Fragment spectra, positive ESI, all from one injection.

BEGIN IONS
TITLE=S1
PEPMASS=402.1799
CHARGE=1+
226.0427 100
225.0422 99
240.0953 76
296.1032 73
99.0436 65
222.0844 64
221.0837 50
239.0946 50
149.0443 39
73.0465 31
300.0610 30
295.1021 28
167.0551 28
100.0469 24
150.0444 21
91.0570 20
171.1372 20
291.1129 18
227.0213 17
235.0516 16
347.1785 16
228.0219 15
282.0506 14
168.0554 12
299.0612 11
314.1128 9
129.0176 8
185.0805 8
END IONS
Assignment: Fragments with one fitting formula: 171.1372 C10H19O2+, 168.0554 C10H6N3+, 149.0443 C5H9O5+, 99.0436 C5H7O2+. Eluted at 1260 s.

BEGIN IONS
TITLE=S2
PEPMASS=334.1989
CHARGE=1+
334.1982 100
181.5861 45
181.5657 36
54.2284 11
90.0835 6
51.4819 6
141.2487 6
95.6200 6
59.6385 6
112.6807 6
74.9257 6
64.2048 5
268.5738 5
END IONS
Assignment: Tentative composition C17H29NNaO4+. This ion alone may not settle the call. Eluted at 1264 s.

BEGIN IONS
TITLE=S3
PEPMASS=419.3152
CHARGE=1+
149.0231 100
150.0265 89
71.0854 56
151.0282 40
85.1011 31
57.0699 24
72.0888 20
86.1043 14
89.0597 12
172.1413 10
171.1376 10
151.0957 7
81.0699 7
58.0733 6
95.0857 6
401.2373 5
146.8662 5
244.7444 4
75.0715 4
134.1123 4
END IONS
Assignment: Fragments with one fitting formula: 171.1376 C10H19O2+, 95.0857 C7H11+, 89.0597 C4H9O2+, 85.1011 C6H13+, 81.0699 C6H9+, 71.0854 C5H11+, 57.0699 C4H9+. Eluted at 1252 s.

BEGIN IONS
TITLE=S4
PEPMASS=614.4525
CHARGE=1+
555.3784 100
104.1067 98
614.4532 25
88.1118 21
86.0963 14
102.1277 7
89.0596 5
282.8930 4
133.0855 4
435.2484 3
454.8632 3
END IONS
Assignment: A weak lead: LPC O-24:1, C32H66NO6P, [M+Na]+. (p = 0.59). Eluted at 1263 s.
Peak formulas, by exact mass: 614.4532 precursor; 555.3784 C29H57NaO6P+ (loss of C3H9N); 104.1067 C5H14NO+; 102.1277 C6H16N+; 88.1118 C5H14N+; 86.0963 C5H12N+

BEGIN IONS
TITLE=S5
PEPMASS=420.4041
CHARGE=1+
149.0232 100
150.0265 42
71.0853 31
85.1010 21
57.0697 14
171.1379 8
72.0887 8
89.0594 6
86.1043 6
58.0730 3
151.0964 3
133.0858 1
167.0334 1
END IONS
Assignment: Ion C24H54NO4+, likely [M+NH4]+ of C24H50O4; structure open. Eluted at 1252 s.

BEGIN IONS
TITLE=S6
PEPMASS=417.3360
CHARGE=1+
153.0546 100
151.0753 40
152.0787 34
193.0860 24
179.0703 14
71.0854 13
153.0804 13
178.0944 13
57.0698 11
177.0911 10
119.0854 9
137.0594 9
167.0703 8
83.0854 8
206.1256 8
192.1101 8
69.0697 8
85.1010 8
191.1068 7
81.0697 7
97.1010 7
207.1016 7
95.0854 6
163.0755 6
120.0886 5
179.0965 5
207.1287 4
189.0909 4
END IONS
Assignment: Tentative composition C27H45O3+. (p = 0.70). Eluted at 1252 s.
Peak formulas, by exact mass: 207.1016 C12H15O3+; 193.0860 C11H13O3+; 191.1068 C12H15O2+; 189.0909 C12H13O2+; 179.0703 C10H11O3+; 177.0911 C11H13O2+; 167.0703 C9H11O3+; 163.0755 C10H11O2+; 153.0546 C8H9O3+; 151.0753 C9H11O2+; 137.0594 C8H9O2+; 119.0854 C9H11+; 97.1010 C7H13+; 95.0854 C7H11+; 85.1010 C6H13+; 83.0854 C6H11+; 81.0697 C6H9+; 71.0854 C5H11+; 69.0697 C5H9+; 57.0698 C4H9+

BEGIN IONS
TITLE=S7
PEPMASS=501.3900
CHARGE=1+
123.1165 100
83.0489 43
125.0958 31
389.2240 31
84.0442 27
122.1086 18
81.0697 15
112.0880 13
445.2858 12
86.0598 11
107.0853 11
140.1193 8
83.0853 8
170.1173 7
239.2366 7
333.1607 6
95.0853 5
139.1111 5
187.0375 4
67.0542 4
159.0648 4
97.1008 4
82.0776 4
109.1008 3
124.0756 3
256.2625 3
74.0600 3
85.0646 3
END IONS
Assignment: Formula candidates: C27H53N2O6+ 0.39. Fragments with one fitting formula: 170.1173 C9H16NO2+, 125.0958 C8H13O+, 123.1165 C9H15+, 107.0853 C8H11+, 95.0853 C7H11+, 86.0598 C4H8NO+, 84.0442 C4H6NO+, 83.0853 C6H11+, 83.0489 C5H7O+, 81.0697 C6H9+. Possible markers: 84.0442 (glutamate or glutamine fragment). Eluted at 1261 s.

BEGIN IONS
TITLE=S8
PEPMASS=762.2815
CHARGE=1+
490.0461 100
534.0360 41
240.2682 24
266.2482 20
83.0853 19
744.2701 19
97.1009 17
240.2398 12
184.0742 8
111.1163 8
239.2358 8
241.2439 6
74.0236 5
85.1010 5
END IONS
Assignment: Tentative composition C33H48NO19+. This scan alone may not settle the call. (p = 0.72). Eluted at 1255 s.
Peak formulas, by exact mass: 744.2701 C33H46NO18+ (loss of H2O); 534.0360 C18H16NO18+; 490.0461 C17H16NO16+; 240.2682 C16H34N+; 239.2358 C16H31O+; 111.1163 C8H15+; 97.1009 C7H13+; 85.1010 C6H13+; 83.0853 C6H11+

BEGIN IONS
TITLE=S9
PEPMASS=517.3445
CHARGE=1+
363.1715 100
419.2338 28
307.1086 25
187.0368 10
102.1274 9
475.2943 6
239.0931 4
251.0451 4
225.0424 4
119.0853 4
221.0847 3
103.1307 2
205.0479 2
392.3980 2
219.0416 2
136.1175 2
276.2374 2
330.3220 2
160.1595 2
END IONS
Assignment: Tentative composition C31H50O4P+. (p = 0.59). Eluted at 1261 s.
Peak formulas, by exact mass: 475.2943 C28H44O4P+ (loss of C3H6); 419.2338 C24H36O4P+ (loss of C7H14); 363.1715 C20H28O4P+ (loss of C11H22); 307.1086 C16H20O4P+
Structure candidates for C31H49O4P [M+H]+, most likely first: 12% CC(C)OP(=O)(Oc1ccc(C(C)(C)C)cc1C(C)(C)C)Oc1ccc(C(C)(C)C)cc1C(C)(C)C (in silico); 88% something else

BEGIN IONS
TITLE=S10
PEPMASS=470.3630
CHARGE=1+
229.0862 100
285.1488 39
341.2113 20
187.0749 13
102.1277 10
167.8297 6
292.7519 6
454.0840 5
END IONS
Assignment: Ion C30H48NO3+, likely [M+NH4]+ of C30H44O3; structure open. (p = 0.89). Eluted at 1262 s.
Peak formulas, by exact mass: 341.2113 C22H29O3+ (loss of C8H19N); 285.1488 C18H21O3+ (loss of C12H27N); 229.0862 C14H13O3+; 187.0749 C12H11O2+

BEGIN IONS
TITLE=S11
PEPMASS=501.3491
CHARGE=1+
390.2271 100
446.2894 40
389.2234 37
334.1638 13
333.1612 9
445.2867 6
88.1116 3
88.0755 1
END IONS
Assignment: Composition C31H50O3P+; not identified further. This scan alone may not settle the call. Much of the strong signal is not assigned to this ion. Eluted at 1254 s.

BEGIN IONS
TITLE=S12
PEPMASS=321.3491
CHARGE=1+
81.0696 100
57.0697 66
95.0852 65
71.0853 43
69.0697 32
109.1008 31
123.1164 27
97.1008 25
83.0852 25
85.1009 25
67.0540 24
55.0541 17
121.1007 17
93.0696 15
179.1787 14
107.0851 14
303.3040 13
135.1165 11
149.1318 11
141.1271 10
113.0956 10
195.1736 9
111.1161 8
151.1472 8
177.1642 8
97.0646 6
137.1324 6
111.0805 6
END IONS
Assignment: Fragments with one fitting formula: 151.1472 C11H19+, 121.1007 C9H13+, 113.0956 C7H13O+, 111.1161 C8H15+, 111.0805 C7H11O+, 109.1008 C8H13+, 107.0851 C8H11+, 97.1008 C7H13+, 97.0646 C6H9O+, 95.0852 C7H11+, 93.0696 C7H9+, 85.1009 C6H13+, 83.0852 C6H11+, 81.0696 C6H9+, 71.0853 C5H11+, 69.0697 C5H9+, 67.0540 C5H7+, 57.0697 C4H9+, 55.0541 C4H7+. Eluted at 1258 s.

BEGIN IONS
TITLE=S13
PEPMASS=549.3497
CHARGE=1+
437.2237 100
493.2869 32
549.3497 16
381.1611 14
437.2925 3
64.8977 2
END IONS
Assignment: Tentative composition C35H50O3P+. (p = 0.54). Eluted at 1251 s.
Peak formulas, by exact mass: 549.3497 precursor; 493.2869 C31H42O3P+ (loss of C4H8); 437.2237 C27H34O3P+ (loss of C8H16); 381.1611 C23H26O3P+ (loss of C12H24)

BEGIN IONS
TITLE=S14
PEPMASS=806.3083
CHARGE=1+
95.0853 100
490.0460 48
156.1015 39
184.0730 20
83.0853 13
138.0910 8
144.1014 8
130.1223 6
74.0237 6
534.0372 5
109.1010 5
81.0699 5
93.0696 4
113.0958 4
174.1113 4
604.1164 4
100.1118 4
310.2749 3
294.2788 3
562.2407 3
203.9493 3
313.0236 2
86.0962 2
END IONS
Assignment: Fragments with one fitting formula: 156.1015 C8H14NO2+, 144.1014 C7H14NO2+, 138.0910 C8H12NO+, 130.1223 C7H16NO+, 109.1010 C8H13+, 95.0853 C7H11+, 83.0853 C6H11+, 74.0237 C2H4NO2+. Eluted at 1265 s.

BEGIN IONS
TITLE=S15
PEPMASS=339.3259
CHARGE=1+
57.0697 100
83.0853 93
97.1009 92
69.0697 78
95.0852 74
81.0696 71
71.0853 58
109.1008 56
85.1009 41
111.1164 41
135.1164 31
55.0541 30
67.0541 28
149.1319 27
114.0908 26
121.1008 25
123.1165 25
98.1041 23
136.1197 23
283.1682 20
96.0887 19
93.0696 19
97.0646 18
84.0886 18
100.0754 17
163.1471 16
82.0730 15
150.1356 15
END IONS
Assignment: Tentative composition C22H43O2+. (p = 0.80). Eluted at 1260 s.
Peak formulas, by exact mass: 163.1471 C12H19+ (loss of C10H24O2); 149.1319 C11H17+ (loss of C11H26O2); 135.1164 C10H15+; 123.1165 C9H15+; 121.1008 C9H13+; 111.1164 C8H15+; 109.1008 C8H13+; 97.1009 C7H13+; 97.0646 C6H9O+; 95.0852 C7H11+; 93.0696 C7H9+; 85.1009 C6H13+; 83.0853 C6H11+; 81.0696 C6H9+; 71.0853 C5H11+; 69.0697 C5H9+; 67.0541 C5H7+; 57.0697 C4H9+; 55.0541 C4H7+

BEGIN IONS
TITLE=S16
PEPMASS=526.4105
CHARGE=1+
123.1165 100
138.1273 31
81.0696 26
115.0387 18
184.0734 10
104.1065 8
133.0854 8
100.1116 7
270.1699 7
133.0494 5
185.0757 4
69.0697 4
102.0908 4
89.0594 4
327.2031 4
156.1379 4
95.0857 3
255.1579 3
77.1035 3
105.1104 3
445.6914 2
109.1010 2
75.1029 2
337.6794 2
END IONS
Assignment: Tentative composition C30H56NO6+. (p = 0.60). Eluted at 1260 s.
Peak formulas, by exact mass: 270.1699 C14H24NO4+; 138.1273 C9H16N+; 133.0494 C5H9O4+; 123.1165 C9H15+; 115.0387 C5H7O3+; 104.1065 C5H14NO+; 100.1116 C6H14N+; 81.0696 C6H9+; 69.0697 C5H9+

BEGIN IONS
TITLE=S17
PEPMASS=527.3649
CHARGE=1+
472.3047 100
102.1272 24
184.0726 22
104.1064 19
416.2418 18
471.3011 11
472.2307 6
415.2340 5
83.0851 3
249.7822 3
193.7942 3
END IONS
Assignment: Tentative composition C33H52O3P+. This scan alone may not settle the call. Much of the strong signal is not assigned to this ion. Eluted at 1252 s.

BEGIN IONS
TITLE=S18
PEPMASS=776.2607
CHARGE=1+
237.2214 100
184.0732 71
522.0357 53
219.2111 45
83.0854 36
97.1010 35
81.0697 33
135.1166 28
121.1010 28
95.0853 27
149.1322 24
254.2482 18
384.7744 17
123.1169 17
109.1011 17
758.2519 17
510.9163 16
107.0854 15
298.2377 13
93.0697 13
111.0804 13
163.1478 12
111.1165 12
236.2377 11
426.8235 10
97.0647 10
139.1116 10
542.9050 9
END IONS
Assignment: Fragments with one fitting formula: 163.1478 C12H19+, 149.1322 C11H17+, 139.1116 C9H15O+, 135.1166 C10H15+, 123.1169 C9H15+, 121.1010 C9H13+, 111.1165 C8H15+, 111.0804 C7H11O+, 109.1011 C8H13+, 107.0854 C8H11+, 97.1010 C7H13+, 97.0647 C6H9O+, 95.0853 C7H11+, 93.0697 C7H9+, 83.0854 C6H11+, 81.0697 C6H9+. Eluted at 1250 s.

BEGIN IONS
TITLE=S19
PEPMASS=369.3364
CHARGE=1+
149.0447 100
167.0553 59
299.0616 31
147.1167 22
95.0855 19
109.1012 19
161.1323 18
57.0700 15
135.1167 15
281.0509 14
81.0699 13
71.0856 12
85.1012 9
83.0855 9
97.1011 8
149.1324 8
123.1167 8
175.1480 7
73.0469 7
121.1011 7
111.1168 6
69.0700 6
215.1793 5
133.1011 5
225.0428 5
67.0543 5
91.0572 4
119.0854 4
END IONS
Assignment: Fragments with one fitting formula: 161.1323 C12H17+, 149.1324 C11H17+, 147.1167 C11H15+, 135.1167 C10H15+, 133.1011 C10H13+, 123.1167 C9H15+, 121.1011 C9H13+, 111.1168 C8H15+, 109.1012 C8H13+, 97.1011 C7H13+, 95.0855 C7H11+, 85.1012 C6H13+, 83.0855 C6H11+, 81.0699 C6H9+, 71.0856 C5H11+, 69.0700 C5H9+, 57.0700 C4H9+. Eluted at 1247 s.

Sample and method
Species: Homo sapiens
Instrument: Orbitrap Eclipse
Material: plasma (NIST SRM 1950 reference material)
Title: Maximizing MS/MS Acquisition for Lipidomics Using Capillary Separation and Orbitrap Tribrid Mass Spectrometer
Keywords: lipidomics, nanoLC, tribrid instrument
